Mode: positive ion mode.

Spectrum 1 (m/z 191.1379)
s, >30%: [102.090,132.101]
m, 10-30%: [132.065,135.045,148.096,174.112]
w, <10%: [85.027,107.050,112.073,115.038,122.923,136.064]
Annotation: Tentative formulas, best first: C8H19N2O3+ 0.65. Under C8H19N2O3+: peaks explained: 148.096 C6H14NO3+, 132.101 C6H14NO2+, 132.065 C5H10NO3+, 102.090 C5H12NO+, 85.027 C4H5O2+. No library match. Eluted at 0.2 min.

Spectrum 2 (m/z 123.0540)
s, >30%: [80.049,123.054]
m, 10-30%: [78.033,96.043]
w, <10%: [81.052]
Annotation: Neutral losses: HCN to 96.043, CH3NO to 78.033. By mass alone: 80.049 C5H6N+, 78.033 C5H4N+. Formula: undetermined. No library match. Eluted at 0.3 min.

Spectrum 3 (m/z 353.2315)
s, >30%: [83.048 [C5H7O+],101.058 [C5H9O2+],111.043 [C6H7O2+],143.083 [C11H11+]]
m, 10-30%: [91.053 [C7H7+],93.069 [C7H9+],105.068,117.069 [C9H9+],119.085 [C9H11+],121.065,129.053 [C6H9O3+],131.084 [C10H11+],157.101 [C12H13+ (loss of C8H20O5)],181.087,185.094 [C13H13O+ (loss of C7H20O4)],189.162 [C14H21+ (loss of C6H12O5)],191.141 [C13H19O+ (loss of C7H14O4)],197.133]
Annotation: Tentatively PGI2, CCCCCC(O)C=CC1C(O)CC2OC(=CCCCC(=O)O)CC21 or a related isomer (C20H32O5, [M+H]+). Confidence 0.50. Eluted at 4.2 min.
Structure candidates, most likely first: 6-keto-PGF1a, CCCCCC(O)C=CC1C(O)CC(O)C1CC(=O)CCCCC(=O)O as [M+H-H2O]+, p=0.30; PGI2, CCCCCC(O)C=CC1C(O)CC2OC(=CCCCC(=O)O)CC21 as [M+H]+, p=0.19; not listed, p=0.51

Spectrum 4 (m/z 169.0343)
s, >30%: [96.018 [C3H2N3O+ (loss of C2H3NO2)],126.028 [C4H4N3O2+ (loss of HNCO)],141.040 [C4H5N4O2+ (loss of CO)],152.008,169.034 [precursor]]
m, 10-30%: [98.033 [C3H4N3O+ (loss of C2HNO2)],124.013 [C4H2N3O2+ (loss of CH3NO)],151.024 [C5H3N4O2+ (loss of H2O)]]
w, <10%: [142.040,153.011]
Annotation: [M+H]+ of C5H4N4O3, probably Uric acid, O=c1[nH]c(=O)c2[nH]c(O)nc2[nH]1. Confidence 0.86. Eluted at 0.3 min.
Structure candidates for C5H4N4O3 [M+H]+, most likely first: Uric acid, O=c1[nH]c(=O)c2[nH]c(O)nc2[nH]1, p=0.86; 2,4-dihydro-1H-pyrazolo[4,3-d]pyrimidine-3,5,7-trione, O=c1[nH]c(=O)c2[nH][nH]c(=O)c2[nH]1, p=0.04; not listed, p=0.10

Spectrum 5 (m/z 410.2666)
s, >30%: [238.251 [C16H32N+ (loss of C3H9O6P)],256.264]
m, 10-30%: [239.256,257.268]
w, <10%: [155.011,336.232,393.260,410.272]
Annotation: Ion formula probably C19H41NO6P+. This spectrum alone may not be enough to confirm it. Confidence 0.56. Eluted at 6.0 min.

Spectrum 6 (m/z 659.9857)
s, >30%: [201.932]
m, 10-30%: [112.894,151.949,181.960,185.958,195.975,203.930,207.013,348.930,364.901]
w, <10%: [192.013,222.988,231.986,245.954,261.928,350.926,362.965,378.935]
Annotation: Reads as inorganic or metal-containing ion. Confidence 0.65. Eluted at 0.2 min.

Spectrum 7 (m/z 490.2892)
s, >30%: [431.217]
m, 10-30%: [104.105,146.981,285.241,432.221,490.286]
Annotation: The ion is C22H46NNaO7P+. Eluted at 5.8 min.

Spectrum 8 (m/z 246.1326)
s, >30%: [128.070 [C6H10NO2+ (loss of C5H10O3)],164.106 [C10H14NO+ (loss of CH6O4)],182.116 [C10H16NO2+ (loss of CH2O2 + H2O)],200.126 [C10H18NO3+ (loss of CH2O2)]]
m, 10-30%: [82.064 [C5H8N+ (loss of C6H12O5)],122.094,129.053 [C6H9O3+ (loss of C5H11NO2)],136.110,154.120,201.130]
w, <10%: [86.099,111.042 [C6H7O2+ (loss of C5H13NO3)],126.054 [C6H8NO2+ (loss of C5H12O3)],128.105 [C7H14NO+ (loss of C4H6O4)],138.130,140.071,141.022,183.121]
Annotation: Tentatively CC(C)CC(C(=O)O)N1CC(O)CC1C(=O)O or a related isomer (C11H19NO5, [M+H]+). Likely class: Carboxylic acids and derivatives. Confidence 0.51. Eluted at 0.4 min.
Structure candidates for C11H19NO5 [M+H]+, most likely first: CC(C)CC(C(=O)O)N1CC(O)CC1C(=O)O, p=0.42; CC(=O)C(CCC(=O)O)NC(C(=O)O)C(C)C (in silico), p=0.03; not listed, p=0.55

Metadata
Sample origin: Mus musculus
Instrument: maXis
Preparation in this study: Frozen tissue extracted with methanol-water (4:1); reverse phase C18 LC-MS/MS, positive electrospray, maXis II QTOF.
Medium: protein restricted
Method: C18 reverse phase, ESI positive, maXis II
Latitude and longitude as deposited: 32.88 N, 117.23 W
Sex: male
Material: small intestine
Extract: methanol-water (4:1)
Treatment: gavage of labeled Tyr-CA
Study: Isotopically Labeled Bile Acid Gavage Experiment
